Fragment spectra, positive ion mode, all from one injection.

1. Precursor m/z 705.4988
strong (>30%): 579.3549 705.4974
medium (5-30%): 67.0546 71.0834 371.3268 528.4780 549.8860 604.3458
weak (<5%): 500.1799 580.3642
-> Best ion formula, uncertain: C45H70O4P+. A better scan would help confirm this. Elutes at 995 s.

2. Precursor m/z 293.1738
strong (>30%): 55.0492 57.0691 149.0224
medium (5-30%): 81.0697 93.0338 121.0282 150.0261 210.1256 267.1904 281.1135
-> Ion C17H25O4+, likely [M+H]+ of C17H24O4; structure open. Elutes at 998 s.
Possible structures for C17H24O4 [M+H]+ (probability): 2-nonoxycarbonylbenzoic acid, CCCCCCCCCOC(=O)c1ccccc1C(=O)O, p=11%; monoisononyl phthalate, CC(C)CCCCCCOC(=O)c1ccccc1C(=O)O, p=9%; 2-(2-methyloctoxycarbonyl)benzoic acid, CCCCCCC(C)COC(=O)c1ccccc1C(=O)O, p=3%; other, p=77%
Peak assignments: 210.1256 C12H18O3+•; 149.0224 C8H5O3+; 121.0282 C7H5O2+; 93.0338 C6H5O+; 81.0697 C6H9+; 57.0691 C4H9+

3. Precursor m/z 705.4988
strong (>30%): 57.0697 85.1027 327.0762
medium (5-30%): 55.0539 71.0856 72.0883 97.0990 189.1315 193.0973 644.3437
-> Best ion formula, uncertain: C45H70O4P+. A better scan would help confirm this. Elutes at 998 s.
Possible structures for C45H69O4P [M+H]+ (probability): tris(4-nonylphenyl) phosphate, CCCCCCCCCc1ccc(OP(=O)(Oc2ccc(CCCCCCCCC)cc2)Oc2ccc(CCCCCCCCC)cc2)cc1, p=5%; tris(2-nonylphenyl) phosphate, CCCCCCCCCc1ccccc1OP(=O)(Oc1ccccc1CCCCCCCCC)Oc1ccccc1CCCCCCCCC, p=5%; other, p=90%
Peak assignments: 327.0762 C18H16O4P+; 71.0856 C5H11+; 57.0697 C4H9+; 55.0539 C4H7+

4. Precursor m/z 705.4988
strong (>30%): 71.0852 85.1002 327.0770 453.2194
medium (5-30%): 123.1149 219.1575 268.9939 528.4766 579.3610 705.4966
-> Best ion formula, uncertain: C45H70O4P+. Elutes at 998 s.
Possible structures for C45H69O4P [M+H]+ (probability): tris(4-nonylphenyl) phosphate, CCCCCCCCCc1ccc(OP(=O)(Oc2ccc(CCCCCCCCC)cc2)Oc2ccc(CCCCCCCCC)cc2)cc1, p=6%; tris(2-nonylphenyl) phosphate, CCCCCCCCCc1ccccc1OP(=O)(Oc1ccccc1CCCCCCCCC)Oc1ccccc1CCCCCCCCC, p=6%; other, p=88%
Peak assignments: 705.4966 C45H70O4P+ (precursor); 579.3610 C36H52O4P+; 453.2194 C27H34O4P+; 327.0770 C18H16O4P+; 85.1002 C6H13+; 71.0852 C5H11+

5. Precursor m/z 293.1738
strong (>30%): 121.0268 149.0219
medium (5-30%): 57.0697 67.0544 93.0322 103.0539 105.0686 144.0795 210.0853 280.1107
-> Ion C17H25O4+, likely [M+H]+ of C17H24O4; structure open. Elutes at 996 s.

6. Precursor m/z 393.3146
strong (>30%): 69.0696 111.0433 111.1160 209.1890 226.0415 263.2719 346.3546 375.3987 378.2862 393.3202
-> Low-mass fragments fit 111.1160 C8H15+, 69.0696 C5H9+. Elutes at 990 s.

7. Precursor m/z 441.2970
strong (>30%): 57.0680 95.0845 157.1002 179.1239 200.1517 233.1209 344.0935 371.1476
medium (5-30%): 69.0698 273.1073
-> Ion formula C26H42NaO4+; adduct and structure open. Another ion of the same compound would help confirm this. Much of the strong signal is not assigned to this ion. Elutes at 991 s.

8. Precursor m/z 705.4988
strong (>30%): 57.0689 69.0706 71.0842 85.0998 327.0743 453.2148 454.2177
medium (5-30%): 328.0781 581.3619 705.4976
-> Best ion formula, uncertain: C45H70O4P+. A better scan would help confirm this. Elutes at 992 s.

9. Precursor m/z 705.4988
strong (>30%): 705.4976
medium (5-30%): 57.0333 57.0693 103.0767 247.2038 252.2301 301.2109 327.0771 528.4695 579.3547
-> Best ion formula, uncertain: C45H70O4P+. A better scan would help confirm this. Elutes at 992 s.
Possible structures for C45H69O4P [M+H]+ (probability): tris(4-nonylphenyl) phosphate, CCCCCCCCCc1ccc(OP(=O)(Oc2ccc(CCCCCCCCC)cc2)Oc2ccc(CCCCCCCCC)cc2)cc1, p=5%; tris(2-nonylphenyl) phosphate, CCCCCCCCCc1ccccc1OP(=O)(Oc1ccccc1CCCCCCCCC)Oc1ccccc1CCCCCCCCC, p=5%; other, p=90%
Peak assignments: 705.4976 C45H70O4P+ (precursor); 528.4695 C39H60+•; 327.0771 C18H16O4P+; 247.2038 C17H27O+; 57.0693 C4H9+; 57.0333 C3H5O+

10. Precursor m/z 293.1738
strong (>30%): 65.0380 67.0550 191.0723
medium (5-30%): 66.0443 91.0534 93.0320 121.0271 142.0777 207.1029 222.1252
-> Ion C17H25O4+, likely [M+H]+ of C17H24O4; structure open. A better scan would help confirm this. Elutes at 998 s.
Peak assignments: 222.1252 C13H18O3+•; 142.0777 C11H10+•; 91.0534 C7H7+; 67.0550 C5H7+; 65.0380 C5H5+

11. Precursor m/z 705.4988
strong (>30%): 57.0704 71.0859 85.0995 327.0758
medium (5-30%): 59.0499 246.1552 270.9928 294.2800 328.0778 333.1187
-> Best ion formula, uncertain: C45H70O4P+. A better scan would help confirm this. Elutes at 996 s.
Possible structures for C45H69O4P [M+H]+ (probability): tris(4-nonylphenyl) phosphate, CCCCCCCCCc1ccc(OP(=O)(Oc2ccc(CCCCCCCCC)cc2)Oc2ccc(CCCCCCCCC)cc2)cc1, p=5%; tris(2-nonylphenyl) phosphate, CCCCCCCCCc1ccccc1OP(=O)(Oc1ccccc1CCCCCCCCC)Oc1ccccc1CCCCCCCCC, p=5%; other, p=90%
Peak assignments: 327.0758 C18H16O4P+; 71.0859 C5H11+; 59.0499 C3H7O+; 57.0704 C4H9+

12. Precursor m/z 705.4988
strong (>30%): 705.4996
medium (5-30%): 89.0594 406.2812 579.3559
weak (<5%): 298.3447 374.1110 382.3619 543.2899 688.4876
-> Best ion formula, uncertain: C45H70O4P+. A better scan would help confirm this. Elutes at 997 s.

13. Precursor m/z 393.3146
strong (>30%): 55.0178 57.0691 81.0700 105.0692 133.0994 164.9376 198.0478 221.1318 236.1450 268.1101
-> Low-mass fragments fit 105.0692 C8H9+, 81.0700 C6H9+, 57.0691 C4H9+, 55.0178 C3H3O+. Elutes at 990 s.

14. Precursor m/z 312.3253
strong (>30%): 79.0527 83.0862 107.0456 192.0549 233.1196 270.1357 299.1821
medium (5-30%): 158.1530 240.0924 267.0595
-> Low-mass fragments fit 83.0862 C6H11+. Elutes at 996 s.

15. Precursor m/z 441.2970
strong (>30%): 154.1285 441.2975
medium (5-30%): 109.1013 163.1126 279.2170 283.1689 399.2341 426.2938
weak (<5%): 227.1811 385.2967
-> Best ion formula, uncertain: C26H42NaO4+. Another ion of the same compound would help confirm this. Elutes at 990 s.

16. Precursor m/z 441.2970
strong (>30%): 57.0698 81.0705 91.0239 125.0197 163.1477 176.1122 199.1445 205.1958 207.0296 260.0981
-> [M+Na]+ of C26H42O4; a weak lead is Diisononyl phthalate, CC(C)CCCCCCOC(=O)c1ccccc1C(=O)OCCCCCCC(C)C or something close to it. Class: Benzene and substituted derivatives. Another ion of the same compound would help confirm this. Elutes at 995 s.
Peak assignments: 205.1958 C15H25+; 163.1477 C12H19+; 81.0705 C6H9+; 57.0698 C4H9+

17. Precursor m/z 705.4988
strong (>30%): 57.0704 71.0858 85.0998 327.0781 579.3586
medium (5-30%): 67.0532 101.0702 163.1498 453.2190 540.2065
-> Best ion formula, uncertain: C45H70O4P+. Elutes at 995 s.
Possible structures for C45H69O4P [M+H]+ (probability): tris(2-nonylphenyl) phosphate, CCCCCCCCCc1ccccc1OP(=O)(Oc1ccccc1CCCCCCCCC)Oc1ccccc1CCCCCCCCC, p=9%; tris[2-(7-methyloctyl)phenyl] phosphate, CC(C)CCCCCCc1ccccc1OP(=O)(Oc1ccccc1CCCCCCC(C)C)Oc1ccccc1CCCCCCC(C)C, p=7%; tris(4-nonylphenyl) phosphate, CCCCCCCCCc1ccc(OP(=O)(Oc2ccc(CCCCCCCCC)cc2)Oc2ccc(CCCCCCCCC)cc2)cc1, p=7%; CCCCCCC(C)(C)c1ccc(OP(=O)(Oc2ccc(C(C)(C)CCCCCC)cc2)Oc2ccc(C(C)(C)CCCCCC)cc2)cc1 (in silico), p=4%; other, p=73%
Peak assignments: 579.3586 C36H52O4P+; 453.2190 C27H34O4P+; 71.0858 C5H11+; 67.0532 C5H7+; 57.0704 C4H9+

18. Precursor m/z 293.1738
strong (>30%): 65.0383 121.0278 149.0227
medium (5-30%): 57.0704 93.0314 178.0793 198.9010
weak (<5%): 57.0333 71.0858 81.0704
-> [M+H]+ of C17H24O4; a weak lead is 2-nonoxycarbonylbenzoic acid, CCCCCCCCCOC(=O)c1ccccc1C(=O)O or something close to it. Elutes at 1000 s.
Possible structures for C17H24O4 [M+H]+ (probability): monoisononyl phthalate, CC(C)CCCCCCOC(=O)c1ccccc1C(=O)O, p=12%; 2-nonoxycarbonylbenzoic acid, CCCCCCCCCOC(=O)c1ccccc1C(=O)O, p=8%; other, p=80%
Peak assignments: 149.0227 C8H5O3+; 121.0278 C7H5O2+; 71.0858 C5H11+; 65.0383 C5H5+; 57.0704 C4H9+

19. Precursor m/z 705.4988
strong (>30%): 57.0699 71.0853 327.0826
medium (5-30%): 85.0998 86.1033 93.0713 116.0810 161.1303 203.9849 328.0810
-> Best ion formula, uncertain: C45H70O4P+. A better scan would help confirm this. Elutes at 992 s.
Possible structures for C45H69O4P [M+H]+ (probability): tris(4-nonylphenyl) phosphate, CCCCCCCCCc1ccc(OP(=O)(Oc2ccc(CCCCCCCCC)cc2)Oc2ccc(CCCCCCCCC)cc2)cc1, p=5%; tris(2-nonylphenyl) phosphate, CCCCCCCCCc1ccccc1OP(=O)(Oc1ccccc1CCCCCCCCC)Oc1ccccc1CCCCCCCCC, p=5%; other, p=90%
Peak assignments: 71.0853 C5H11+; 57.0699 C4H9+

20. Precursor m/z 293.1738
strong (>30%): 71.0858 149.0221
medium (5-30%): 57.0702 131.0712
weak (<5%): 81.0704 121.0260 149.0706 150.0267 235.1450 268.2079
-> [M+H]+ of C17H24O4; a weak lead is 2-nonoxycarbonylbenzoic acid, CCCCCCCCCOC(=O)c1ccccc1C(=O)O or something close to it. Elutes at 1000 s.
Possible structures for C17H24O4 [M+H]+ (probability): monoisononyl phthalate, CC(C)CCCCCCOC(=O)c1ccccc1C(=O)O, p=18%; 2-nonoxycarbonylbenzoic acid, CCCCCCCCCOC(=O)c1ccccc1C(=O)O, p=17%; other, p=65%
Peak assignments: 149.0221 C8H5O3+; 71.0858 C5H11+; 57.0702 C4H9+

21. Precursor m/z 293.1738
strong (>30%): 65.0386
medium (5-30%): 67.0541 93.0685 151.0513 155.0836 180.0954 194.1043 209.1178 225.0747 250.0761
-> Best ion formula, uncertain: C17H25O4+. Elutes at 996 s.
Peak assignments: 209.1178 C12H17O3+ (C5H8O lost); 67.0541 C5H7+; 65.0386 C5H5+

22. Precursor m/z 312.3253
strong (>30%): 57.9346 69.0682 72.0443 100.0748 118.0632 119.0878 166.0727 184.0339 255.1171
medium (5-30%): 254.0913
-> Low-mass fragments fit 72.0443 C3H6NO+. Elutes at 996 s.

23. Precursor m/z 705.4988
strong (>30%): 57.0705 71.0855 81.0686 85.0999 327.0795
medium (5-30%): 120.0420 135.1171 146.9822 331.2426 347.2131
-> Best ion formula, uncertain: C45H70O4P+. A better scan would help confirm this. Elutes at 992 s.
Possible structures for C45H69O4P [M+H]+ (probability): tris(4-nonylphenyl) phosphate, CCCCCCCCCc1ccc(OP(=O)(Oc2ccc(CCCCCCCCC)cc2)Oc2ccc(CCCCCCCCC)cc2)cc1, p=5%; tris(2-nonylphenyl) phosphate, CCCCCCCCCc1ccccc1OP(=O)(Oc1ccccc1CCCCCCCCC)Oc1ccccc1CCCCCCCCC, p=5%; other, p=90%
Peak assignments: 331.2426 C25H31+; 135.1171 C10H15+; 71.0855 C5H11+; 57.0705 C4H9+

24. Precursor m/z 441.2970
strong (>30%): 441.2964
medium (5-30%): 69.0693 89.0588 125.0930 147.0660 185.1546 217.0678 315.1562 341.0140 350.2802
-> Best ion formula, uncertain: C26H42NaO4+. A better scan would help confirm this. Elutes at 999 s.

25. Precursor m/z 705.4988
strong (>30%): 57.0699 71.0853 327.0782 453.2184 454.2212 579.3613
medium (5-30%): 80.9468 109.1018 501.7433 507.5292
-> Best ion formula, uncertain: C45H70O4P+. Elutes at 996 s.
Possible structures for C45H69O4P [M+H]+ (probability): tris(4-nonylphenyl) phosphate, CCCCCCCCCc1ccc(OP(=O)(Oc2ccc(CCCCCCCCC)cc2)Oc2ccc(CCCCCCCCC)cc2)cc1, p=9%; tris(2-nonylphenyl) phosphate, CCCCCCCCCc1ccccc1OP(=O)(Oc1ccccc1CCCCCCCCC)Oc1ccccc1CCCCCCCCC, p=8%; tris[2-(7-methyloctyl)phenyl] phosphate, CC(C)CCCCCCc1ccccc1OP(=O)(Oc1ccccc1CCCCCCC(C)C)Oc1ccccc1CCCCCCC(C)C, p=4%; other, p=79%
Peak assignments: 579.3613 C36H52O4P+; 453.2184 C27H34O4P+; 109.1018 C8H13+; 71.0853 C5H11+; 57.0699 C4H9+

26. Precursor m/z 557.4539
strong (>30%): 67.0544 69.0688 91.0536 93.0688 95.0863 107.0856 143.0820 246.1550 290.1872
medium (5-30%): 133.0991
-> Low-mass fragments fit 107.0856 C8H11+, 95.0863 C7H11+, 91.0536 C7H7+, 69.0688 C5H9+, 67.0544 C5H7+. Often a marker: 91.0536 (benzyl or tropylium); isomers are possible. Elutes at 991 s.

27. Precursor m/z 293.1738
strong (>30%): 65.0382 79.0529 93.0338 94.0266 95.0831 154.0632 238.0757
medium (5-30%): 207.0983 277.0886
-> Best ion formula, uncertain: C17H25O4+. Elutes at 994 s.
Peak assignments: 154.0632 C8H10O3+•; 93.0338 C6H5O+; 65.0382 C5H5+

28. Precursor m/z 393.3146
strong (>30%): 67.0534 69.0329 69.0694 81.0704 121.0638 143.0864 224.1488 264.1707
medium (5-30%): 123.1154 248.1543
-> Best ion formula, uncertain: C28H41O+. Elutes at 993 s.
Peak assignments: 248.1543 C19H20+•; 143.0864 C11H11+; 121.0638 C8H9O+; 81.0704 C6H9+; 69.0694 C5H9+; 69.0329 C4H5O+; 67.0534 C5H7+

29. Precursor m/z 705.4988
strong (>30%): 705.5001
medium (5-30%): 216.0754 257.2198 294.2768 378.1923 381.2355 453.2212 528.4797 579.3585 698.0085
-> Best ion formula, uncertain: C45H70O4P+. A better scan would help confirm this. Elutes at 991 s.

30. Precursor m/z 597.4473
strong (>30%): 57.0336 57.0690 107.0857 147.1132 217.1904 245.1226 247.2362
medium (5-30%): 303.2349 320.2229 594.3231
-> Low-mass fragments fit 107.0857 C8H11+, 57.0690 C4H9+, 57.0336 C3H5O+. Elutes at 990 s.

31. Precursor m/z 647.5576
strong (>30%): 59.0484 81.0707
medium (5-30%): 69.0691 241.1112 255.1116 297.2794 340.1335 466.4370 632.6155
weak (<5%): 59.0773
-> Low-mass fragments fit 81.0707 C6H9+, 69.0691 C5H9+, 59.0484 C3H7O+. Elutes at 993 s.

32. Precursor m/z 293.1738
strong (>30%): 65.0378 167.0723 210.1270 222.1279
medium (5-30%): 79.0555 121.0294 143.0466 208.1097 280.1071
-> Best ion formula, uncertain: C17H25O4+. A better scan would help confirm this. Elutes at 989 s.

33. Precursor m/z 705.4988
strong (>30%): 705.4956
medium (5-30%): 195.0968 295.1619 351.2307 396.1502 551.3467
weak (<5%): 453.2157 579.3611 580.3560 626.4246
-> Best ion formula, uncertain: C45H70O4P+. A better scan would help confirm this. Elutes at 995 s.
Possible structures for C45H69O4P [M+H]+ (probability): tris(4-nonylphenyl) phosphate, CCCCCCCCCc1ccc(OP(=O)(Oc2ccc(CCCCCCCCC)cc2)Oc2ccc(CCCCCCCCC)cc2)cc1, p=5%; tris(2-nonylphenyl) phosphate, CCCCCCCCCc1ccccc1OP(=O)(Oc1ccccc1CCCCCCCCC)Oc1ccccc1CCCCCCCCC, p=5%; other, p=90%
Peak assignments: 705.4956 C45H70O4P+ (precursor); 579.3611 C36H52O4P+; 453.2157 C27H34O4P+; 396.1502 C23H25O4P+•

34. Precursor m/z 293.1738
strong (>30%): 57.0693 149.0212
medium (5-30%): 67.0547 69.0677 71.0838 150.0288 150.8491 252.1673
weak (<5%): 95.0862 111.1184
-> Ion formula C17H25O4+; adduct and structure open. A better scan would help confirm this. Much of the strong signal is not assigned to this ion. Elutes at 998 s.

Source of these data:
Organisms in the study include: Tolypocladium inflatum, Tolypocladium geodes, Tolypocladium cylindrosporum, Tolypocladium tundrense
Mass spectrometer: 6545 Q-TOF LC/MS
Study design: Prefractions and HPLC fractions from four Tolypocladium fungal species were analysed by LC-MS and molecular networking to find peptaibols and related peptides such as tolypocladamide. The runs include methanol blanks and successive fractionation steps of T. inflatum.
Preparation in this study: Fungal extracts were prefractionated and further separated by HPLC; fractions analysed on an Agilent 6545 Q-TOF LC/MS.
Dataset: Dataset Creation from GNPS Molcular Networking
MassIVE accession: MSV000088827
